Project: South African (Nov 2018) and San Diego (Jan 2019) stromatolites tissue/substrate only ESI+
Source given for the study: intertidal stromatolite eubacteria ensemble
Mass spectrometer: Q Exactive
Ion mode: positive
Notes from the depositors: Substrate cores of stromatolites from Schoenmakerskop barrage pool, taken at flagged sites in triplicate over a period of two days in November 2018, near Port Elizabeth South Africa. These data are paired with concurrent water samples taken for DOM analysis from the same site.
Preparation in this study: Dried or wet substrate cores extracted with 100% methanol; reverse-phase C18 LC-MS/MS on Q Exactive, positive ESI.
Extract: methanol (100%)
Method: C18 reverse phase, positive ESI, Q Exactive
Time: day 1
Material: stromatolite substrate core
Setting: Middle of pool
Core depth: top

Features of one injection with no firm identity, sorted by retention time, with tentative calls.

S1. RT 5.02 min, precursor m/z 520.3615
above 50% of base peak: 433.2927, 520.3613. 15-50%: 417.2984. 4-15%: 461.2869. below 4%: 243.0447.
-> Ion formula probably C28H51NNaO6+. A better scan would help confirm this. (p = 0.82).
Annotated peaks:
461.2869: C25H42NaO6+ (C3H9N lost)
520.3613: C28H51NNaO6+ (precursor)

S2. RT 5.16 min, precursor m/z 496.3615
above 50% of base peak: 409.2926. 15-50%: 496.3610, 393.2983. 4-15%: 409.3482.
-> Ion formula probably C26H51NNaO6+. A better scan would help confirm this. (p = 0.72)

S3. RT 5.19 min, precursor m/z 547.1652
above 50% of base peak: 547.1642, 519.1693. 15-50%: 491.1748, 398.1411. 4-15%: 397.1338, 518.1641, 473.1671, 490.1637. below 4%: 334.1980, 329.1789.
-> Neutral losses: CO to 519.1693. Tentative formulas, best first: C21H32NaO15+ (score 0.19, explains 100%).

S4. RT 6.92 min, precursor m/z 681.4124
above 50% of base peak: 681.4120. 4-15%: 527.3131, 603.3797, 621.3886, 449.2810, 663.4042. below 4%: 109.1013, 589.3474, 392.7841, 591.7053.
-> Tentatively Fucoxanthin, CC(=O)OC1CC(C)(C)C(=C=CC(C)=CC=CC(C)=CC=CC=C(C)C=CC=C(C)C(=O)CC23OC2(C)CC(O)CC3(C)C)C(C)(O)C1 (C42H58O6, [M+Na]+). Likely class: Prenol lipids. (p = 0.65).
Possible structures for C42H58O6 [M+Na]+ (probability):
Fucoxanthin, CC(=O)OC1CC(C)(C)C(=C=CC(C)=CC=CC(C)=CC=CC=C(C)C=CC=C(C)C(=O)CC23OC2(C)CC(O)CC3(C)C)C(C)(O)C1, p=0.65
none of these, p=0.35
Annotated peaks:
109.1013: C8H13+
449.2810: C31H38NaO+
589.3474: C35H50NaO6+ (C7H8 lost)
621.3886: C40H54NaO4+ (C2H4O2 lost)
663.4042: C42H56NaO5+ (H2O lost)
681.4120: C42H58NaO6+ (precursor)

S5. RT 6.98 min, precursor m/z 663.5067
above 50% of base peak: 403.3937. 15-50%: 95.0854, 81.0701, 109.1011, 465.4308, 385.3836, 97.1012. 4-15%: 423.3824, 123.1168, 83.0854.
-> C36H71O10+; most likely C36H70O10 as [M+H]+. No structure assigned. (p = 0.79).
Annotated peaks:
81.0701: C6H9+
83.0854: C6H11+
95.0854: C7H11+
97.1012: C7H13+
109.1011: C8H13+
123.1168: C9H15+
423.3824: C27H51O3+
465.4308: C30H57O3+

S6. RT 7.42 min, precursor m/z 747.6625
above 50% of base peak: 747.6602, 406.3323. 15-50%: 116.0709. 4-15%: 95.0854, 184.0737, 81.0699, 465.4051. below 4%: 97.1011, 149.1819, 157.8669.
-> Fragments with one fitting formula: 116.0709 C5H10NO2+, 97.1011 C7H13+, 95.0854 C7H11+, 81.0699 C6H9+. Tentative formulas, best first: C46H87N2O5+ (score 0.12, explains 84%).

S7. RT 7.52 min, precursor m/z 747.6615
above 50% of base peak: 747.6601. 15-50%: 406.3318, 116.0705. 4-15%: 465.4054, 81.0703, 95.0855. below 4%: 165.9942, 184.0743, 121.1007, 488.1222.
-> Fragments with one fitting formula: 121.1007 C9H13+, 116.0705 C5H10NO2+, 95.0855 C7H11+, 81.0703 C6H9+.

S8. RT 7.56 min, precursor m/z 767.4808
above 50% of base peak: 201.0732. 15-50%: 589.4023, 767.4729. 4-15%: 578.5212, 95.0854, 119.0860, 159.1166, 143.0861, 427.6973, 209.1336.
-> C47H68NaO7+; most likely C47H68O7 as [M+Na]+. No structure assigned. A better scan would help confirm this. (p = 0.73).
Annotated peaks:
95.0854: C7H11+
119.0860: C9H11+
143.0861: C11H11+
159.1166: C12H15+
201.0732: C7H14NaO5+
209.1336: C16H17+
589.4023: C40H54NaO2+
